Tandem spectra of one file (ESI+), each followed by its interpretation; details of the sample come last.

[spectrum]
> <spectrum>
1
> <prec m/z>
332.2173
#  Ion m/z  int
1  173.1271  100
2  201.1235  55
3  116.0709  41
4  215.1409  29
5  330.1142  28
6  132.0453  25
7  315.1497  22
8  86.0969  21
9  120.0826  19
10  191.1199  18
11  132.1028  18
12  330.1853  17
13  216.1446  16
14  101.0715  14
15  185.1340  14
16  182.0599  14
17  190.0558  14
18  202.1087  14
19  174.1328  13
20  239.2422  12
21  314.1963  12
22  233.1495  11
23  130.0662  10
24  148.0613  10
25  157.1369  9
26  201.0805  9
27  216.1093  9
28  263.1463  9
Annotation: Tentative composition C15H30N3O5+. A better scan would help confirm this. RT = 2.2 min

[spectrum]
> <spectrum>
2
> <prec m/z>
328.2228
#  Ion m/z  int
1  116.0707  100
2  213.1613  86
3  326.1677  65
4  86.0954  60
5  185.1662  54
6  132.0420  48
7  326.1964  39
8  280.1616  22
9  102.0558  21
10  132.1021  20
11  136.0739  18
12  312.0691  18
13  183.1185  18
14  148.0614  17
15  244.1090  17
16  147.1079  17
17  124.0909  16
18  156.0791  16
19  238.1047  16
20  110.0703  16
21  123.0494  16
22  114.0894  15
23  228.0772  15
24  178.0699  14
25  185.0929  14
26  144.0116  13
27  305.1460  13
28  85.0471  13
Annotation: Tentative composition C16H30N3O4+. (p = 0.58). RT = 2.2 min.
Peak assignments: 86.0954 = C5H12N+; 102.0558 = C4H8NO2+; 110.0703 = C5H8N3+; 116.0707 = C5H10NO2+; 132.1021 = C6H14NO2+; 148.0614 = C5H10NO4+; 183.1185 = C14H15+; 185.0929 = C8H13N2O3+; 185.1662 = C10H21N2O+; 213.1613 = C11H21N2O2+
Possible structures for C16H29N3O4 [M+H]+ (probability): Ile-Val-Pro, CCC(C)C(N)C(=O)NC(C(=O)N1CCCC1C(=O)O)C(C)C, p=0.17; Leu-Val-Pro, CC(C)CC(N)C(=O)NC(C(=O)N1CCCC1C(=O)O)C(C)C, p=0.14; Val-Ile-Pro, CCC(C)C(NC(=O)C(N)C(C)C)C(=O)N1CCCC1C(=O)O, p=0.06; Val-Leu-Pro, CC(C)CC(NC(=O)C(N)C(C)C)C(=O)N1CCCC1C(=O)O, p=0.05; something else, p=0.58

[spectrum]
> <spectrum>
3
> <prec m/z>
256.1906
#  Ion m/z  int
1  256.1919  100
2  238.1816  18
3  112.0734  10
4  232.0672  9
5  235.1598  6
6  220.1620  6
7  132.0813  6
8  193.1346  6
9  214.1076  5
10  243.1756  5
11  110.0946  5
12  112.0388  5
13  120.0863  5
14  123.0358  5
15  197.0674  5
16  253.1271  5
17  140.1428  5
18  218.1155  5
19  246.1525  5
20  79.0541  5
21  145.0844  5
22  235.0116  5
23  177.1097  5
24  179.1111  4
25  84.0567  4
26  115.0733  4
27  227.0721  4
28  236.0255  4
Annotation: Tentative composition C14H26NO3+. RT = 2.1 min

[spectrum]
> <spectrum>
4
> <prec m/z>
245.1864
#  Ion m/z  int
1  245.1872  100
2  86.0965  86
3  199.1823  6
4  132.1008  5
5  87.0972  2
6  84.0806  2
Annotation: Tentatively Leucylleucine, CC(C)CC(N)C(=O)NC(CC(C)C)C(=O)O or a related isomer (C12H24N2O3, [M+H]+). Class: Carboxylic acids and derivatives. A better scan would help confirm this. (p = 0.51). RT = 2.2 min.
Peak assignments: 86.0965 = C5H12N+; 132.1008 = C6H14NO2+; 199.1823 = C11H23N2O+ (loss of CH2O2); 245.1872 = precursor
Possible structures for C12H24N2O3 [M+H]+ (probability): Leucylleucine, CC(C)CC(N)C(=O)NC(CC(C)C)C(=O)O, p=0.23; H-Leu-Ile-OH, CCC(C)C(NC(=O)C(N)CC(C)C)C(=O)O, p=0.10; H-Ile-Leu-OH, CCC(C)C(N)C(=O)NC(CC(C)C)C(=O)O, p=0.03; something else, p=0.64

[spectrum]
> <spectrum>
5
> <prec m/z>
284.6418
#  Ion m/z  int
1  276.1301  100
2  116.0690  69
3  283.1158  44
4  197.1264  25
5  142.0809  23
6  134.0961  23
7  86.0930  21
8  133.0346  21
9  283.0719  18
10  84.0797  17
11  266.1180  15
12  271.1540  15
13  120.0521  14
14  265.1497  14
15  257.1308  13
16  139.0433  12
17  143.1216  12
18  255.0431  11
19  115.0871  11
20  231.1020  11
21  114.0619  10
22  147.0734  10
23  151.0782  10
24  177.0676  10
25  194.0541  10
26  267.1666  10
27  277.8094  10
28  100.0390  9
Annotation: Small ions: 84.0797 C5H10N+. Commonly read as 84.0797 (lysine or pipecolate immonium), though other structures fit. No formula scored well. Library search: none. RT = 2.1 min

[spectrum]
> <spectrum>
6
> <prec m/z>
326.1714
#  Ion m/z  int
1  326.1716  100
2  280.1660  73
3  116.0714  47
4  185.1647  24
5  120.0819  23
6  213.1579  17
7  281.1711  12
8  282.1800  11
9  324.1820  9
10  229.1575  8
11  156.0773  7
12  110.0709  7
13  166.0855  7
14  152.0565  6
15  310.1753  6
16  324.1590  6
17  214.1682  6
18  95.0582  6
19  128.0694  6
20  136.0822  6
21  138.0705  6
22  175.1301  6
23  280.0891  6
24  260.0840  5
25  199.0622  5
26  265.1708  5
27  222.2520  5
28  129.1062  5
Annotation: Precursor loses CO2 to 282.1800, CH2O2 to 280.1660. Candidate ion formulas, none certain: C15H24N3O5+ 0.69. The first would be C15H23N3O5 as [M+H]+. Under C15H24N3O5+: peaks explained: 282.1800 C14H24N3O3+, 280.1660 C14H22N3O3+, 199.0622 C9H11O5+, 185.1647 C10H21N2O+, 166.0855 C9H12NO2+, 156.0773 C6H10N3O2+, 152.0565 C4H10NO5+, 128.0694 C6H10NO2+, 120.0819 C8H10N+, 116.0714 C5H10NO2+, 110.0709 C5H8N3+. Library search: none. RT = 2.1 min

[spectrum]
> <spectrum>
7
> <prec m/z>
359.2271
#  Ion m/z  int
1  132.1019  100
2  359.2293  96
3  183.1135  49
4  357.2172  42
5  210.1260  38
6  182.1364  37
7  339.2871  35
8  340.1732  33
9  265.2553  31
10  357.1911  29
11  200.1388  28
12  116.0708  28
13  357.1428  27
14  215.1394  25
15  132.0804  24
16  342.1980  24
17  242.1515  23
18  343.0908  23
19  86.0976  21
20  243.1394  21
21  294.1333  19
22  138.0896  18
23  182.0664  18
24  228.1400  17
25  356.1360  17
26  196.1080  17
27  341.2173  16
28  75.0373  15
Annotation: Ion C16H31N4O5+, likely [M+H]+ of C16H30N4O5; structure open. A better scan would help confirm this. (p = 0.92). RT = 2.1 min.
Peak assignments: 86.0976 = C5H12N+; 116.0708 = C5H10NO2+; 132.0804 = C9H10N+; 132.1019 = C6H14NO2+; 183.1135 = C9H15N2O2+; 196.1080 = C9H14N3O2+; 200.1388 = C9H18N3O2+; 215.1394 = C10H19N2O3+; 228.1400 = C15H18NO+; 242.1515 = C11H20N3O3+; 341.2173 = C16H29N4O4+ (loss of H2O); 359.2293 = precursor

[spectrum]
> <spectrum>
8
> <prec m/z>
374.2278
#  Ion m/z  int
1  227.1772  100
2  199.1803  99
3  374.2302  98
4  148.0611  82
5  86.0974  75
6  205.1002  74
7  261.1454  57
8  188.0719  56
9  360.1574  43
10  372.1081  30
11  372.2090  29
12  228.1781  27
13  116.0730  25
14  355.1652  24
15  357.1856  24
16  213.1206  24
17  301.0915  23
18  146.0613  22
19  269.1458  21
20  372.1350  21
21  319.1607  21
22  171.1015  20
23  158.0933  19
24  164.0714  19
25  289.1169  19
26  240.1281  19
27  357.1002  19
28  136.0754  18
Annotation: Ion C17H32N3O6+, likely [M+H]+ of C17H31N3O6; structure open. A better scan would help confirm this. (p = 0.92). RT = 2.0 min.
Peak assignments: 86.0974 = C5H12N+; 136.0754 = C8H10NO+; 146.0613 = C9H8NO+; 148.0611 = C5H10NO4+; 158.0933 = C6H12N3O2+; 164.0714 = C9H10NO2+; 171.1015 = C9H15O3+; 188.0719 = C11H10NO2+; 199.1803 = C11H23N2O+; 205.1002 = C16H13+; 227.1772 = C12H23N2O2+; 261.1454 = C11H21N2O5+; 374.2302 = precursor
Possible structures for C17H31N3O6 [M+H]+ (probability): Leu-Leu-Glu, CC(C)CC(N)C(=O)NC(CC(C)C)C(=O)NC(CCC(=O)O)C(=O)O, p=0.08; Ile-Ile-Glu, CCC(C)C(N)C(=O)NC(C(=O)NC(CCC(=O)O)C(=O)O)C(C)CC, p=0.04; Leu-Ile-Glu, CCC(C)C(NC(=O)C(N)CC(C)C)C(=O)NC(CCC(=O)O)C(=O)O, p=0.04; Ile-Leu-Glu, CCC(C)C(N)C(=O)NC(CC(C)C)C(=O)NC(CCC(=O)O)C(=O)O, p=0.03; something else, p=0.81

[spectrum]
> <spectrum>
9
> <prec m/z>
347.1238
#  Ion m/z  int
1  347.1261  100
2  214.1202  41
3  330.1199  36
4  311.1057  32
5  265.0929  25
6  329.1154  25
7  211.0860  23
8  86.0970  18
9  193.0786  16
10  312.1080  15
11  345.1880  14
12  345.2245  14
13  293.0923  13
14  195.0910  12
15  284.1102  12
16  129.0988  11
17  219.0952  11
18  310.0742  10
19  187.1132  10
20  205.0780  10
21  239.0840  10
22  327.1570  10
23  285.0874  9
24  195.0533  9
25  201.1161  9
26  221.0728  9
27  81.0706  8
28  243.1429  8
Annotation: Ion C17H19N2O6+, likely [M+H]+ of C17H18N2O6; structure open. (p = 0.79). RT = 2.2 min.
Peak assignments: 81.0706 = C6H9+; 86.0970 = C5H12N+; 187.1132 = C13H15O+; 195.0910 = C13H11N2+; 205.0780 = C14H9N2+; 211.0860 = C13H11N2O+; 221.0728 = C14H9N2O+; 239.0840 = C14H11N2O2+; 285.0874 = C15H13N2O4+ (loss of C2H6O2); 293.0923 = C17H13N2O3+ (loss of 3 H2O); 311.1057 = C17H15N2O4+ (loss of 2 H2O); 329.1154 = C17H17N2O5+ (loss of H2O); 347.1261 = precursor
Possible structures for C17H18N2O6 [M+H]+ (probability): Nifedipine, COC(=O)C1=C(C)NC(C)=C(C(=O)OC)C1c1ccccc1[N+](=O)[O-], p=0.25; CCC(C)c1ccc(O)c(-c2c(C(=O)O)c(N)[nH]c(=O)c2C(=O)O)c1, p=0.06; CC(C)(C)c1cccc(-c2c(C(=O)O)c(N)[nH]c(=O)c2C(=O)O)c1O, p=0.04; something else, p=0.65

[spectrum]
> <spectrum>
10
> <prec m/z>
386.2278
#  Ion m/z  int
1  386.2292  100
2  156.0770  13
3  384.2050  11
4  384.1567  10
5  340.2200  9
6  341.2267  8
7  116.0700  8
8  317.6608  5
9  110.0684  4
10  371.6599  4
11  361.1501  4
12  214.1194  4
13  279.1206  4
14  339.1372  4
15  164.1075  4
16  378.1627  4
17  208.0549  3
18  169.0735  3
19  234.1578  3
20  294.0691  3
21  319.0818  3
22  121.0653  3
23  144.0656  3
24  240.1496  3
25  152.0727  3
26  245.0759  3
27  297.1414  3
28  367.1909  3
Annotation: Tentative composition C18H32N3O6+. A better scan would help confirm this. RT = 2.0 min

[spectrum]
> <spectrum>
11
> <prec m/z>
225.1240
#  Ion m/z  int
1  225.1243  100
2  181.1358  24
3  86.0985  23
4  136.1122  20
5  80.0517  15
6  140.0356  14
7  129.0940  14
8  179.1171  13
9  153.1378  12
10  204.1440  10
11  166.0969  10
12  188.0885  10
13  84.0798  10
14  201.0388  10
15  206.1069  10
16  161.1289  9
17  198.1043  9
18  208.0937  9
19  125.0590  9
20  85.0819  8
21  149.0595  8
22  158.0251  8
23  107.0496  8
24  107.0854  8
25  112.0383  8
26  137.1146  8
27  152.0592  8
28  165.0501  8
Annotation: Tentative composition C11H17N2O3+. RT = 2.2 min

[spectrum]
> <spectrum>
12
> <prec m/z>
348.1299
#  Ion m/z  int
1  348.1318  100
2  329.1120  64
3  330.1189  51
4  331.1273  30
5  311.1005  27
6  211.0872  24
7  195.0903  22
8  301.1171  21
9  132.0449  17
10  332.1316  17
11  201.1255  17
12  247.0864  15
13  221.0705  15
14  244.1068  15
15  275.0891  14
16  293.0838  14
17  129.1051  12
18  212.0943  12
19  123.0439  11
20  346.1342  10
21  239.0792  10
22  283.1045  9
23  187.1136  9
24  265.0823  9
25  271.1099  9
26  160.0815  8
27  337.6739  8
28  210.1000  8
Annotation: Precursor loses H2O to 330.1189. Candidate ion formulas, none certain: C17H20FN3O2P+ 0.59. The first would be C17H19FN3O2P as [M+H]+. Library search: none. RT = 2.2 min

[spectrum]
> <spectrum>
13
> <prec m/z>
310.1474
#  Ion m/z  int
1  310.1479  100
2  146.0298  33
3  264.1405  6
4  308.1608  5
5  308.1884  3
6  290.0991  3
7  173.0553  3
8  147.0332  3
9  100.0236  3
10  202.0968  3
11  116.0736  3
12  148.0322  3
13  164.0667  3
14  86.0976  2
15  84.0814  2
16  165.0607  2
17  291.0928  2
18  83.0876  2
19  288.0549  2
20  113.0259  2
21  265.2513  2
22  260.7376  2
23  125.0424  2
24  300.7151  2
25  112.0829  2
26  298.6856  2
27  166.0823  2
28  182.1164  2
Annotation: Tentative composition C16H24NO3S+. A better scan would help confirm this. RT = 2.1 min

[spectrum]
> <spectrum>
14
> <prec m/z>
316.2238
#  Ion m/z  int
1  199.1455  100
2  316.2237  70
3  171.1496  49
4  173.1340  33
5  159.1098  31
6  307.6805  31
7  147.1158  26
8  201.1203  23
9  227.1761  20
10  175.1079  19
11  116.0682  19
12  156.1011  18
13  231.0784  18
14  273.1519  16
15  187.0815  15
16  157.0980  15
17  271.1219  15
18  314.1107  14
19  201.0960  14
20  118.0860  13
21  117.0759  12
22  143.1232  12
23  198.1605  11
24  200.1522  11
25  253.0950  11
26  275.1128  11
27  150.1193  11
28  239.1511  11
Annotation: Ion C15H30N3O4+, likely [M+H]+ of C15H29N3O4; structure open. A better scan would help confirm this. (p = 0.73). RT = 2.1 min.
Peak assignments: 118.0860 = C5H12NO2+; 147.1158 = C11H15+; 156.1011 = C8H14NO2+; 157.0980 = C7H13N2O2+; 171.1496 = C9H19N2O+; 173.1340 = C13H17+; 175.1079 = C7H15N2O3+; 198.1605 = C10H20N3O+; 199.1455 = C10H19N2O2+; 227.1761 = C12H23N2O2+ (loss of C3H7NO2); 316.2237 = precursor

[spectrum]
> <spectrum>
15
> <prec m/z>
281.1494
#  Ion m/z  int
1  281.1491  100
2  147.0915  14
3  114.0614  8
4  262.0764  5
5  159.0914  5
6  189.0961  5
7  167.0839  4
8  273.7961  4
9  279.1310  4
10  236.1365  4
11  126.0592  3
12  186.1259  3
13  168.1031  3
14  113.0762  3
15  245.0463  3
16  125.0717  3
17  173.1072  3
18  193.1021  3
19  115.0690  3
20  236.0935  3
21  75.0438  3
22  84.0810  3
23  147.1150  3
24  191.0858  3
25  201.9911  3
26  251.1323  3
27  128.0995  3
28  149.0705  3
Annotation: Tentative composition C14H21N2O4+. A better scan would help confirm this. RT = 2.0 min

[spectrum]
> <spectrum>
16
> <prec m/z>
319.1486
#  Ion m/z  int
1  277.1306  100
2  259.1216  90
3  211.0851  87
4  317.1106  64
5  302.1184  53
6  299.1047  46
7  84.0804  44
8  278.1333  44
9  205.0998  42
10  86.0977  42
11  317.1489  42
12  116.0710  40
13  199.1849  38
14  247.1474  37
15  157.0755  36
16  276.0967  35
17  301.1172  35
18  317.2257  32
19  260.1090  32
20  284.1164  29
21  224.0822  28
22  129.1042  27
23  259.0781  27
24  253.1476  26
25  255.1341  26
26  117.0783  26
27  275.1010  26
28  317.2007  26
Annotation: Precursor loses CH2O2 + H2O to 255.1341, C8H13NO5 to 116.0710. Small ions: 116.0710 C5H10NO2+, 86.0977 C5H12N+, 84.0804 C5H10N+. Commonly read as 86.0977 (leucine or isoleucine immonium), 84.0804 (lysine or pipecolate immonium), though other structures fit. No formula scored well. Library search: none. RT = 2.0 min

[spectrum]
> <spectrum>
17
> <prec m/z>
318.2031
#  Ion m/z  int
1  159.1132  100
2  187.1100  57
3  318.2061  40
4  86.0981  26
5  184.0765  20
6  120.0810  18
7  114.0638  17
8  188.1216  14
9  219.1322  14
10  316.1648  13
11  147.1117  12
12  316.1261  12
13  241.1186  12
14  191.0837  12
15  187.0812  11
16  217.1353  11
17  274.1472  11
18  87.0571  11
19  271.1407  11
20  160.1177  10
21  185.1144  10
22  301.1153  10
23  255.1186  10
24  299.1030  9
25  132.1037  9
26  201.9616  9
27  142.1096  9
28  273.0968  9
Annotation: Ion C14H28N3O5+, likely [M+H]+ of C14H27N3O5; structure open. A better scan would help confirm this. (p = 0.93). RT = 2.2 min.
Peak assignments: 86.0981 = C5H12N+; 120.0810 = C8H10N+; 147.1117 = C6H15N2O2+; 159.1132 = C7H15N2O2+; 217.1353 = C13H17N2O+; 241.1186 = C11H17N2O4+ (loss of C3H11NO); 318.2061 = precursor

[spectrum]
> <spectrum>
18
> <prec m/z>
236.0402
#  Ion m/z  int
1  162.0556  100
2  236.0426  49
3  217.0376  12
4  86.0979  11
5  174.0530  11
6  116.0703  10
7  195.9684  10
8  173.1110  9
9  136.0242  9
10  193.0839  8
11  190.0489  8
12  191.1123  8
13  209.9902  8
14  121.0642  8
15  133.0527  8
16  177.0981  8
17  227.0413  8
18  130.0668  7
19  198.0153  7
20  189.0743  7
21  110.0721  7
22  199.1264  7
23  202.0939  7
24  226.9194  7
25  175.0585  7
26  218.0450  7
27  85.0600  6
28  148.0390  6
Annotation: No formula scored well. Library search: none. RT = 2.1 min

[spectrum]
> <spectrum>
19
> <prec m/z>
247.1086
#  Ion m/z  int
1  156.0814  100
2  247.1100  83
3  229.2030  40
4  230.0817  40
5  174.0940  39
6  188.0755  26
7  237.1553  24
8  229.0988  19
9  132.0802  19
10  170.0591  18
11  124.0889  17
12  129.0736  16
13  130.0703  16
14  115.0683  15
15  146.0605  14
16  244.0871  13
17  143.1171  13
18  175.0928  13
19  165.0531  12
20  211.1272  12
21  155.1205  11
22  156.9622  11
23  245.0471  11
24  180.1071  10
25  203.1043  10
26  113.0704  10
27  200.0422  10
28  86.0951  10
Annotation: Tentative composition C13H15N2O3+. RT = 2.0 min

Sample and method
Sample origin: Mus musculus
Acquired on: maXis
Preparation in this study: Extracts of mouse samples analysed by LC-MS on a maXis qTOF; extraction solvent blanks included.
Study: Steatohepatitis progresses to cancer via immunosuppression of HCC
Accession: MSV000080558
